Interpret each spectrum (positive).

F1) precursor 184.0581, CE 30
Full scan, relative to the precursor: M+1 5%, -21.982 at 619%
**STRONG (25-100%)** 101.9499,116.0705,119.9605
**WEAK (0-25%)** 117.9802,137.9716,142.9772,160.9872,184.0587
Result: Reads as inorganic or metal-containing ion. Confidence 0.80. tR 1124 s.

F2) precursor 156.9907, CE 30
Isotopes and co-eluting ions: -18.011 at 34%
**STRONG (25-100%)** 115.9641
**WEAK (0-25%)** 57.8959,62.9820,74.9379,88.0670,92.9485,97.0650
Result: Reads as inorganic or metal-containing ion. Confidence 0.80. tR 1122 s.

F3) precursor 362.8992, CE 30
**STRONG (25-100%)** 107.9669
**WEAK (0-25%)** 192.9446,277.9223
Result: Reads as salt cluster ion (N4O12Na5+). Confidence 0.97. tR 1121 s.

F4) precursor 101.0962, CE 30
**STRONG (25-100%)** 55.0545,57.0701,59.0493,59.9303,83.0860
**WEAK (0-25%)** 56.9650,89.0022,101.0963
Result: Precursor loses H2O to 83.0860, C3H6 to 59.0493, C2H6O to 55.0545. Fragment formulas: 83.0860 C6H11+, 59.0493 C3H7O+, 57.0701 C4H9+, 55.0545 C4H7+. Likely formula C6H12O ([M+H]+, ion C6H13O+). Confidence 0.90. The spectrum may be mixed. tR 1116 s.
Candidates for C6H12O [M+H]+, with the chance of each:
  34% Methyl isobutyl ketone, CC(=O)CC(C)C
  3% 3-Hexen-1-ol, CCC=CCCO
  3% Ethyl isopropyl ketone, CCC(=O)C(C)C
  60% something else

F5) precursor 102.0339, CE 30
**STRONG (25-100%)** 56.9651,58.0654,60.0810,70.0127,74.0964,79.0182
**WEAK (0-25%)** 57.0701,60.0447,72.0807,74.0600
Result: No annotation. The spectrum may be mixed. tR 1123 s.

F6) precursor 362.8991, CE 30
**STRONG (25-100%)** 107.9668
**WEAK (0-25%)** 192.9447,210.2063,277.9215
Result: Reads as salt cluster ion (N4O12Na5+). Confidence 0.97. tR 1115 s.

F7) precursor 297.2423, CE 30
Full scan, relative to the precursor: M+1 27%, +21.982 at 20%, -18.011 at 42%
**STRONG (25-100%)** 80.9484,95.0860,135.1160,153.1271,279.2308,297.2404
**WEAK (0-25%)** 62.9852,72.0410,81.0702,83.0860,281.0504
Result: Precursor loses H2O to 279.2308. Fragments with one fitting formula: 153.1271 C10H17O+, 95.0860 C7H11+, 83.0860 C6H11+. tR 1117 s.

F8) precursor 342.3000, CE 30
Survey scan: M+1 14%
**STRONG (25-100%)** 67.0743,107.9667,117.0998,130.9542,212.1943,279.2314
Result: Tentative composition C20H40NO3+. This scan alone may not settle the call. Much of the strong signal is not assigned to this ion. tR 1115 s.

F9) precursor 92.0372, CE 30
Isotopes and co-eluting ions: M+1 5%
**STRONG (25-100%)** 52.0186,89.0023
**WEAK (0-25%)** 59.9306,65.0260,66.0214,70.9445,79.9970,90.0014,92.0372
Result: Precursor loses HCN to 65.0260. Fragments with one fitting formula: 52.0186 C3H2N+. tR 1121 s.

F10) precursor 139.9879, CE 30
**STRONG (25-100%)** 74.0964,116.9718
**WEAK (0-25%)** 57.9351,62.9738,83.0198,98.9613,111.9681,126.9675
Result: Reads as inorganic or metal-containing ion. This scan alone may not settle the call. Confidence 0.78. tR 1123 s.

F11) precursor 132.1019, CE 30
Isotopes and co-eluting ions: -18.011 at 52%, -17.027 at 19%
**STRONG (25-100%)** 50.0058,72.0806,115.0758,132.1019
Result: Precursor loses NH3 to 115.0758, C2H4O2 to 72.0806. Assigned ions: 115.0758 C6H11O2+, 72.0806 C4H10N+. Likely formula C6H13NO2 ([M+H]+, ion C6H14NO2+). Confidence 0.71. tR 1116 s.
Candidates, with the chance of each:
  8% beta-Homovaline, CC(C)C(N)CC(=O)O as [M+H]+
  5% [(1R)-1-(methylamino)propyl] acetate, CCC(NC)OC(C)=O as [M+H]+
  3% methyl 2-methylidenebutanoate, C=C(CC)C(=O)OC as [M+NH4]+
  84% something else

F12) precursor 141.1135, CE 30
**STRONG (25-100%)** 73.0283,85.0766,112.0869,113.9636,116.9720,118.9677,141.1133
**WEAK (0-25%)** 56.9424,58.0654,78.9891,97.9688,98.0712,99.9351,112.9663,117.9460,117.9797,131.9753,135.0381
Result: Peaks explained: 112.0869 C5H10N3+, 98.0712 C4H8N3+, 85.0766 C4H9N2+, 58.0654 C3H8N+. Composition C6H13N4+; not identified further. Much of the strong signal is not assigned to this ion. The spectrum may be mixed. tR 1119 s.

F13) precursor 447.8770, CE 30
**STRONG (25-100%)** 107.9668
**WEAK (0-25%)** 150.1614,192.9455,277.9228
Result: Reads as salt cluster ion (N5O15Na6+). Confidence 0.84. tR 1116 s.

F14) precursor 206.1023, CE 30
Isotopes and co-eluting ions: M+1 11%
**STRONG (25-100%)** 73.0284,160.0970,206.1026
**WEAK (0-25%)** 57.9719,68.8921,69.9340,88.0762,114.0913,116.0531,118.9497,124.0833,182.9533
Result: Precursor loses CH2O2 to 160.0970. Peaks explained: 160.0970 C7H14NO3+, 88.0762 C4H10NO+, 73.0284 C3H5O2+. Likely formula C8H15NO5 ([M+H]+, ion C8H16NO5+). Class: Carboxylic acids and derivatives. Confidence 0.87. tR 1116 s.
Candidates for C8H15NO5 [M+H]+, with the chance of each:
  12% O=COCCN(CCO)CCOC=O (in silico)
  88% something else

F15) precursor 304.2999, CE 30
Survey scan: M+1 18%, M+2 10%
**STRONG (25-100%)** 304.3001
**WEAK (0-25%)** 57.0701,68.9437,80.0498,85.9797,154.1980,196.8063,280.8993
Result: [M]+ of C21H38N; a weak lead is Cetylpyridinium, CCCCCCCCCCCCCCCC[n+]1ccccc1 or something close to it. Class: Pyridines and derivatives. Confidence 0.61. tR 1119 s.
Candidates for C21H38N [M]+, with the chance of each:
  61% Cetylpyridinium, CCCCCCCCCCCCCCCC[n+]1ccccc1
  3% 1-[(4S)-4-methylpentadecyl]pyridin-1-ium, CCCCCCCCCCCC(C)CCC[n+]1ccccc1
  36% something else

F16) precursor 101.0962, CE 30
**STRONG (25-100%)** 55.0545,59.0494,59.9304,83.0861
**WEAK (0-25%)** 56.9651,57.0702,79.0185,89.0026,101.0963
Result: Precursor loses H2O to 83.0861, C3H6 to 59.0494, C2H6O to 55.0545. Fragment formulas: 83.0861 C6H11+, 59.0494 C3H7O+, 57.0702 C4H9+, 55.0545 C4H7+. Likely formula C6H12O ([M+H]+, ion C6H13O+). Confidence 0.90. The spectrum may be mixed. tR 1122 s.
Candidates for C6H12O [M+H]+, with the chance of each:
  34% Methyl isobutyl ketone, CC(=O)CC(C)C
  3% 3-Hexen-1-ol, CCC=CCCO
  3% Ethyl isopropyl ketone, CCC(=O)C(C)C
  60% something else

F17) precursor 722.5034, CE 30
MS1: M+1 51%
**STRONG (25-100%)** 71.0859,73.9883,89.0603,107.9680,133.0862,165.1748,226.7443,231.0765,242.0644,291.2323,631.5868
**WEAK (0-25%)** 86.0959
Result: Tentative composition C37H72NO12+. This scan alone may not settle the call. Confidence 0.84. tR 1120 s.

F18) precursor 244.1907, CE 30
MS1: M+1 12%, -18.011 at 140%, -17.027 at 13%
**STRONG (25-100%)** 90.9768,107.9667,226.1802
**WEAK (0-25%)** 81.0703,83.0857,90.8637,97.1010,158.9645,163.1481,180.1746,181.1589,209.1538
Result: Precursor loses H2O to 226.1802. Fragment formulas: 226.1802 C13H24NO2+, 83.0857 C6H11+. Likely formula C13H25NO3 ([M+H]+, ion C13H26NO3+). Much of the strong signal is not assigned to this ion. tR 1120 s.

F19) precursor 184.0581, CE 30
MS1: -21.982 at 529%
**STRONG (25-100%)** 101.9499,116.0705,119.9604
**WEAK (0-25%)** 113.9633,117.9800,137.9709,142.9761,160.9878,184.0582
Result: Reads as inorganic or metal-containing ion. Confidence 0.80. tR 1119 s.

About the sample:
Acquired on: Thermo Q Exactive Orbitrap
Sample: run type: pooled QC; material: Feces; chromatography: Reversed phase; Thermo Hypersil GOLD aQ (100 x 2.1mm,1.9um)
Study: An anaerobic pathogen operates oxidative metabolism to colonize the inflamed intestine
